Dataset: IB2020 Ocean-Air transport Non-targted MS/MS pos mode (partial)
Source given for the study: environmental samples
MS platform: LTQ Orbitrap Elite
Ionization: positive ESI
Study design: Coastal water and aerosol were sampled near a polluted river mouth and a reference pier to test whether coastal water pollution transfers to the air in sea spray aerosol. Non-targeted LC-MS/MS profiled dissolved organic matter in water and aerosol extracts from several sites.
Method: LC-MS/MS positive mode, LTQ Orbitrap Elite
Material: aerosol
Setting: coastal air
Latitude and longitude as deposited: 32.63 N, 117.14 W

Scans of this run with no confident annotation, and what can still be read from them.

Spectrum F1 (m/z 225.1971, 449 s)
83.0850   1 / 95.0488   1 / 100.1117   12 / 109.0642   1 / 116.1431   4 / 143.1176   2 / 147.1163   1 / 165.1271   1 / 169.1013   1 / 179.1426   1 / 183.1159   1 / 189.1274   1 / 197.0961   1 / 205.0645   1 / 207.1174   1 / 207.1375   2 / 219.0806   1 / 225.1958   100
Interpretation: Fragments with one fitting formula: 165.1271 C11H17O+, 143.1176 C7H15N2O+, 116.1431 C7H18N+, 109.0642 C7H9O+, 100.1117 C6H14N+, 95.0488 C6H7O+, 83.0850 C6H11+.

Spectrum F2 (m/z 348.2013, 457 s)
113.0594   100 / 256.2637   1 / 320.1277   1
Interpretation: Tentative composition C16H30NO7+. Class: Carboxylic acids and derivatives. Estimated probability 0.69.
Annotated peaks: 113.0594 = C6H9O2+

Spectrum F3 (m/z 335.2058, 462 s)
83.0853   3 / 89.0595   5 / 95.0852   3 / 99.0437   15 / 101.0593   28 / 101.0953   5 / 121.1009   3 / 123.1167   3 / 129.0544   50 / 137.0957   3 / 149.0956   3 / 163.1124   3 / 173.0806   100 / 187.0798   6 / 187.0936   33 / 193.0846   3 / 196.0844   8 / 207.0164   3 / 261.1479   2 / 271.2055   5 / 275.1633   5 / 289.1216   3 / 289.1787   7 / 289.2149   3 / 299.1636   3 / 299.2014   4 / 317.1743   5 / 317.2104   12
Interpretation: C16H31O7+; most likely C16H30O7 as [M+H]+. No structure assigned. Estimated probability 0.74.
Chance of each structure for C16H30O7 [M+H]+: 6-[2-[2-(2-butoxyethoxy)ethoxy]ethoxy]-6-oxohexanoic acid, CCCCOCCOCCOCCOC(=O)CCCCC(=O)O (43%) | 6-[2-(4,4-diethoxybutoxy)ethoxy]-6-oxohexanoic acid, CCOC(CCCOCCOC(=O)CCCCC(=O)O)OCC (4%) | not listed (53%)
Annotated peaks: 89.0595 = C4H9O2+ | 99.0437 = C5H7O2+ | 101.0593 = C5H9O2+ | 101.0953 = C6H13O+ | 129.0544 = C6H9O3+ | 173.0806 = C8H13O4+

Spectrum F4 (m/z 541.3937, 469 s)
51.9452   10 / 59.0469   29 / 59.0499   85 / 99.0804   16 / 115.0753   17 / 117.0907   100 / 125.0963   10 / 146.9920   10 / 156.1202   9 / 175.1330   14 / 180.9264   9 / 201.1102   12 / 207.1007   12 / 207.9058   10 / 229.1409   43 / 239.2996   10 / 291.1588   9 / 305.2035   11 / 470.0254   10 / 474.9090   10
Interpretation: Likely PPG (9), CC(O)COC(C)COC(C)COC(C)COC(C)COC(C)COC(C)COC(C)COC(C)CO (C27H56O10, [M+H]+). Class: Organooxygen compounds. A better scan would help confirm this. Estimated probability 0.86.
Chance of each structure for C27H56O10 [M+H]+: PPG (9), CC(O)COC(C)COC(C)COC(C)COC(C)COC(C)COC(C)COC(C)COC(C)CO (86%) | not listed (14%)
Annotated peaks: 59.0499 = C3H7O+ | 99.0804 = C6H11O+ | 115.0753 = C6H11O2+ | 117.0907 = C6H13O2+ | 125.0963 = C8H13O+ | 146.9920 = C4H3O6+ | 175.1330 = C9H19O3+ | 207.1007 = C12H15O3+ | 291.1588 = C17H23O4+

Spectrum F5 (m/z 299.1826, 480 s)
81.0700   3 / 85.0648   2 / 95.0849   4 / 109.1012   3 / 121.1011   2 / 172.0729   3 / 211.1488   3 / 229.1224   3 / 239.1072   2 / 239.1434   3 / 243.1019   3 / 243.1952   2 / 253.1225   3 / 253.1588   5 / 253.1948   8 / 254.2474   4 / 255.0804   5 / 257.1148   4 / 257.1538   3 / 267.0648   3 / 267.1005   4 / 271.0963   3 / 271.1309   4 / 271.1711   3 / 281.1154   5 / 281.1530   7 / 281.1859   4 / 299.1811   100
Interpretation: Fragments with one fitting formula: 121.1011 C9H13+, 109.1012 C8H13+, 95.0849 C7H11+, 85.0648 C5H9O+, 81.0700 C6H9+.

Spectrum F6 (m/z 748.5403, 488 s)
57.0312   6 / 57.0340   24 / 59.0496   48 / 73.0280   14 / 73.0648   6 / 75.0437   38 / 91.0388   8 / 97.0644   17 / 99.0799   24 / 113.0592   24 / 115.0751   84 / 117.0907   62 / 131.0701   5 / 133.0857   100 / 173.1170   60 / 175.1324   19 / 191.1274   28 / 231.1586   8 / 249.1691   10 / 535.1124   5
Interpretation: C36H78NO14+; most likely C36H74O14 as [M+NH4]+. No structure assigned. Estimated probability 0.78.
Annotated peaks: 57.0340 = C3H5O+ | 59.0496 = C3H7O+ | 73.0280 = C3H5O2+ | 73.0648 = C4H9O+ | 75.0437 = C3H7O2+ | 91.0388 = C3H7O3+ | 97.0644 = C6H9O+ | 99.0799 = C6H11O+ | 113.0592 = C6H9O2+ | 115.0751 = C6H11O2+ | 117.0907 = C6H13O2+ | 131.0701 = C6H11O3+ | 133.0857 = C6H13O3+ | 173.1170 = C9H17O3+ | 175.1324 = C9H19O3+ | 191.1274 = C9H19O4+ | 231.1586 = C12H23O4+ | 249.1691 = C12H25O5+

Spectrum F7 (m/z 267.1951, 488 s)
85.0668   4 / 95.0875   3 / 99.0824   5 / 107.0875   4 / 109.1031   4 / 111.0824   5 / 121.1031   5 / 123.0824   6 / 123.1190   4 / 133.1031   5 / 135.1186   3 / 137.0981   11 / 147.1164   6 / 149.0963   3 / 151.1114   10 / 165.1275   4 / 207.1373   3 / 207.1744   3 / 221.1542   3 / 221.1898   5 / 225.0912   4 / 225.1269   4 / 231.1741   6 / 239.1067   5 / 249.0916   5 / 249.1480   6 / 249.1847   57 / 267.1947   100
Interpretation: C16H27O3+; most likely C16H26O3 as [M+H]+. No structure assigned. A better scan would help confirm this. Estimated probability 0.73.
Annotated peaks: 147.1164 = C11H15+ | 149.0963 = C10H13O+ | 151.1114 = C10H15O+ | 165.1275 = C11H17O+ | 207.1373 = C13H19O2+ loss of C3H8O | 207.1744 = C14H23O+ loss of C2H4O2 | 221.1898 = C15H25O+ loss of CH2O2 | 231.1741 = C16H23O+ loss of 2 H2O | 249.1847 = C16H25O2+ loss of H2O | 267.1947 = C16H27O3+ precursor

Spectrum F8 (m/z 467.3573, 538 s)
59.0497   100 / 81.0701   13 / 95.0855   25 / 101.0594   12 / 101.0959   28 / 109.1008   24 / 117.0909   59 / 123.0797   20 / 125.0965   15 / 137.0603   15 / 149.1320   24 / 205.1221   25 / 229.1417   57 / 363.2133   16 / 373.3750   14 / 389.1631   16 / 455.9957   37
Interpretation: Tentative composition C24H51O8+. Estimated probability 0.51.
Chance of each structure for C24H50O8 [M+H]+: CCCOC(C)COC(C)COC(C)COC(C)COC(C)COC(C)COC(C)CO (34%) | not listed (66%)
Annotated peaks: 59.0497 = C3H7O+ | 81.0701 = C6H9+ | 95.0855 = C7H11+ | 101.0594 = C5H9O2+ | 101.0959 = C6H13O+ | 109.1008 = C8H13+ | 117.0909 = C6H13O2+ | 123.0797 = C8H11O+ | 125.0965 = C8H13O+ | 137.0603 = C8H9O2+ | 149.1320 = C11H17+ | 205.1221 = C13H17O2+
